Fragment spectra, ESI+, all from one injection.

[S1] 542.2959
DOMINANT at m/z 95.0496 [C6H7O+] 129.0700 [C10H9+] 143.0855 [C11H11+] 161.0962 [C11H13O+] 189.0908 [C12H13O2+].
MAJOR at m/z 79.0548 [C6H7+] 91.0547 [C7H7+] 93.0704 [C7H9+] 105.0702 [C8H9+] 117.0699 [C9H9+] 119.0857 [C9H11+] 121.0651 [C8H9O+] 128.0621 [C10H8+•] 131.0491 [C9H7O+] 131.0856 [C10H11+] 133.0649 [C9H9O+] 133.1013 [C10H13+] 135.0804 [C9H11O+] 145.0646 [C10H9O+] 145.1011 [C11H13+] 147.0804 [C10H11O+] 159.1167 [C12H15+] 171.0804 [C12H11O+] 173.0957 [C12H13O+] 201.1273 [C14H17O+] 207.1018 [C12H15O3+] 229.1224 [C15H17O2+] 247.1327 [C15H19O3+].
MINOR at m/z 83.0499 [C5H7O+] 103.0546 [C8H7+] 107.0859 [C8H11+] 141.0699 [C11H9+] 149.0598 [C9H9O2+] 159.0806 [C11H11O+] 183.1174 [C14H15+] 187.1117 [C13H15O+].
What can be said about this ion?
Tentative composition C27H44NO10+. (p = 0.84). Energy setting: 27.5.

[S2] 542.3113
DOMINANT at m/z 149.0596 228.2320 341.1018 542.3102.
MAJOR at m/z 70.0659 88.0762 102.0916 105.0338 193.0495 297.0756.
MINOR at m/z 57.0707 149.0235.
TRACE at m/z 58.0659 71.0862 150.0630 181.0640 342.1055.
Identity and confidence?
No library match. Tentative formulas, best first: C31H44NO7+ 0.84. Assuming C31H44NO7+: main product ions: 341.1018 C19H17O6+, 297.0756 C17H13O5+, 228.2320 C14H30NO+, 193.0495 C10H9O4+, 149.0596 C9H9O2+, 149.0235 C8H5O3+, 105.0338 C7H5O+, 102.0916 C5H12NO+, 88.0762 C4H10NO+, 71.0862 C5H11+, 70.0659 C4H8N+, 58.0659 C3H8N+, 57.0707 C4H9+. Energy setting: 27.5.

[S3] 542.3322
DOMINANT at m/z 105.0702 [C8H9+] 117.0701 [C9H9+] 145.1012 [C11H13+] 173.0961 [C12H13O+].
MAJOR at m/z 91.0548 [C7H7+] 93.0704 [C7H9+] 95.0496 [C6H7O+] 119.0857 [C9H11+] 128.0621 [C10H8+•] 129.0700 [C10H9+] 131.0856 [C10H11+] 133.1012 [C10H13+] 143.0855 [C11H11+] 155.0854 [C12H11+] 157.1012 [C12H13+] 171.1167 [C13H15+] 185.1324 [C14H17+] 191.1065 [C12H15O2+] 203.1431 [C14H19O+] 213.1273 [C15H17O+] 231.1379 [C15H19O2+].
MINOR at m/z 67.0549 [C5H7+] 79.0548 [C6H7+] 81.0705 [C6H9+] 107.0859 [C8H11+] 109.0651 [C7H9O+] 115.0544 [C9H7+] 121.0649 [C8H9O+] 130.0776 [C10H10+•] 133.0645 [C9H9O+] 142.0776 [C11H10+•] 147.0800 [C10H11O+] 159.1171 [C12H15+] 161.0961 [C11H13O+] 175.1114 [C12H15O+] 233.1170 [C14H17O3+].
Annotation?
C28H48NO9+; most likely C28H44O9 as [M+NH4]+. No structure assigned. (p = 0.87). Energy setting: 27.5.
